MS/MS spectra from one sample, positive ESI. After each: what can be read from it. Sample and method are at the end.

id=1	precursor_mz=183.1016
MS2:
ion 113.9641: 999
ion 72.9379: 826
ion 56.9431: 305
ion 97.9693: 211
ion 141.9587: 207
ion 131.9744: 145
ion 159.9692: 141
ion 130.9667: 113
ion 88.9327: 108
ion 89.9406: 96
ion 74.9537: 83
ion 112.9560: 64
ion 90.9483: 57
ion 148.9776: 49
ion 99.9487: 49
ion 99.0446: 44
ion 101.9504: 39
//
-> Likely inorganic or metal-containing ion. (p = 0.80) The spectrum may be mixed. Retention 128 s. Collision energy 30.

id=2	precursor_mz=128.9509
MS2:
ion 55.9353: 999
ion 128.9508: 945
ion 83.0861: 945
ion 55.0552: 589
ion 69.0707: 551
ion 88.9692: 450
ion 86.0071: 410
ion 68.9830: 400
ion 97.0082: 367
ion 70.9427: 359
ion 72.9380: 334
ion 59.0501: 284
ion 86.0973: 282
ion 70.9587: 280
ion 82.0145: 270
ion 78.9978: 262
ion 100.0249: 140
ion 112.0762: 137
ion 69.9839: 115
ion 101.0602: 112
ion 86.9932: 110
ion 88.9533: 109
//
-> Probably not a sample metabolite as such: iron adduct ion, FeC2H3NO2+. A better scan would help confirm this. (p = 0.95). Retention 127 s. Collision energy 30.

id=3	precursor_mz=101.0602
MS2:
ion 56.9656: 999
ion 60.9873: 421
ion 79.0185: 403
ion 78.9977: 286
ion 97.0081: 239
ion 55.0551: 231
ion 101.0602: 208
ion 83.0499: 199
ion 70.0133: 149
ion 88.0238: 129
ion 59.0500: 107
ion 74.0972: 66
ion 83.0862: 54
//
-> Likely formula C5H8O2 ([M+H]+, ion C5H9O2+). Some main peaks are unassigned, so the spectrum may be mixed. Retention 127 s. Collision energy 30.

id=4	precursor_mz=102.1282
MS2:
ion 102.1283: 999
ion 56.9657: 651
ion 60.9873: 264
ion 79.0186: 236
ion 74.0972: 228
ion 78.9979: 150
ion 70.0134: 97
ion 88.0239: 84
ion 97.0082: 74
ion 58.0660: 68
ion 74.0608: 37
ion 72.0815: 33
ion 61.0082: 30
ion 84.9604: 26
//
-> Best ion formula, uncertain: C6H16N+. A better scan would help confirm this. The spectrum may be mixed. Retention 127 s. Collision energy 30.

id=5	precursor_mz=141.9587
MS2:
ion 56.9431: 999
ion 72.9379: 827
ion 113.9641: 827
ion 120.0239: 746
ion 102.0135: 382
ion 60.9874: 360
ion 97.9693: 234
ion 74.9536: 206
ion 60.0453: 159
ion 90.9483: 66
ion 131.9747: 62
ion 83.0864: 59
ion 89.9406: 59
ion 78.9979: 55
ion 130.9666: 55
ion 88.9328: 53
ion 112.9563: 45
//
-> Likely inorganic or metal-containing ion. (p = 0.80). Retention 126 s. Collision energy 30.

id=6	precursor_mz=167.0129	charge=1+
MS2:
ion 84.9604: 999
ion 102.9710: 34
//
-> Likely inorganic or metal-containing ion. (p = 0.65). Retention 126 s. Collision energy 30.

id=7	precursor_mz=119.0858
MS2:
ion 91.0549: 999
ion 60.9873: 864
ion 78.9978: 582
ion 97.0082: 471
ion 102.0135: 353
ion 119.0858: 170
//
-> Losses from the precursor: C2H4 to 91.0549. Small ions: 91.0549 C7H7+. Formula: undetermined. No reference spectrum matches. Retention 127 s. Collision energy 30.

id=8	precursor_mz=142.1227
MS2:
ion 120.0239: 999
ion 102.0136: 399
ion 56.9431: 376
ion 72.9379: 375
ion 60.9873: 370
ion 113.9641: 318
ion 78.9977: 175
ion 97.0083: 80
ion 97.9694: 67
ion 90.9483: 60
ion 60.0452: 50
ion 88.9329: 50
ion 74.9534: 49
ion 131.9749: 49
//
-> Best ion formula, uncertain: C8H16NO+. This spectrum alone may not be enough to confirm it. Some main peaks are unassigned, so the spectrum may be mixed. The spectrum may be mixed. Retention 128 s. Collision energy 30.

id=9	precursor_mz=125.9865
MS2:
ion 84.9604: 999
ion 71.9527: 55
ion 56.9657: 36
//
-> Likely inorganic or metal-containing ion. (p = 0.80). Retention 125 s. Collision energy 30.

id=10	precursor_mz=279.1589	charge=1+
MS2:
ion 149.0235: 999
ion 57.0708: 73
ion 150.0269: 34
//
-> [M+H]+ of C16H22O4; a weak lead is Dibutyl phthalate, CCCCOC(=O)c1ccccc1C(=O)OCCCC or something close to it. Likely class: Benzene and substituted derivatives. (p = 0.68). Retention 128 s. Collision energy 30.
Peaks: 57.0708 = C4H9+ | 149.0235 = C8H5O3+
Chance of each structure for C16H22O4 [M+H]+: Dibutyl phthalate, CCCCOC(=O)c1ccccc1C(=O)OCCCC (68%) | Diisobutyl phthalate, CC(C)COC(=O)c1ccccc1C(=O)OCC(C)C (9%) | not listed (23%)

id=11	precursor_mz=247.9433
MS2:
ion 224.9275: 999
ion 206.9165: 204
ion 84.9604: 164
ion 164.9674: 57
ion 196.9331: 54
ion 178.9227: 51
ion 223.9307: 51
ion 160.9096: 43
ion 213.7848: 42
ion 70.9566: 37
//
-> Likely inorganic or metal-containing ion. (p = 0.80). Retention 126 s. Collision energy 30.

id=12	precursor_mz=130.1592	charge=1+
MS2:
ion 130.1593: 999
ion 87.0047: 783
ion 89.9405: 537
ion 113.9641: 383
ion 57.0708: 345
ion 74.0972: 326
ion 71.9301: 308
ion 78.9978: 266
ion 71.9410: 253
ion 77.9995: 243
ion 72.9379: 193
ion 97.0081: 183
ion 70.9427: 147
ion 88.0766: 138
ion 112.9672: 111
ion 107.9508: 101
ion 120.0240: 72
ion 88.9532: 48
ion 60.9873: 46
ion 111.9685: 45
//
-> Best ion formula, uncertain: C8H20N+. Some main peaks are unassigned, so the spectrum may be mixed. Retention 127 s. Collision energy 30.

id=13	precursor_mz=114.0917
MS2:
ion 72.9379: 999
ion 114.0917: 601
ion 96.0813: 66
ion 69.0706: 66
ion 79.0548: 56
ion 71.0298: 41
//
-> Best ion formula, uncertain: C6H12NO+. Some main peaks are unassigned, so the spectrum may be mixed. The spectrum may be mixed. Retention 125 s. Collision energy 30.

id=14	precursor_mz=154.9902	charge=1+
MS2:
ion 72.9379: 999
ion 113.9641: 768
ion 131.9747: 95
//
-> Likely inorganic or metal-containing ion. (p = 0.80). Retention 129 s. Collision energy 30.

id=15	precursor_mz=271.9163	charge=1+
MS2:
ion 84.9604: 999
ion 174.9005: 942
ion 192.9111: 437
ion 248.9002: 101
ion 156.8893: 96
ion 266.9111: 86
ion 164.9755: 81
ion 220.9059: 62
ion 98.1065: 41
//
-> Likely inorganic or metal-containing ion. (p = 0.80). Retention 128 s. Collision energy 30.

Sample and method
Sample origin: Homo sapiens
MS platform: Thermo Q Exactive Orbitrap
Run details: strain: T24 bladder cancer cell line; method: positive mode, reversed phase; material: cultured cells; time: 24 h; chromatography: Reversed phase; Acquity UPLC HSS T3 (150 x 2.1mm,1.8um); sample source: T24 cells
Title: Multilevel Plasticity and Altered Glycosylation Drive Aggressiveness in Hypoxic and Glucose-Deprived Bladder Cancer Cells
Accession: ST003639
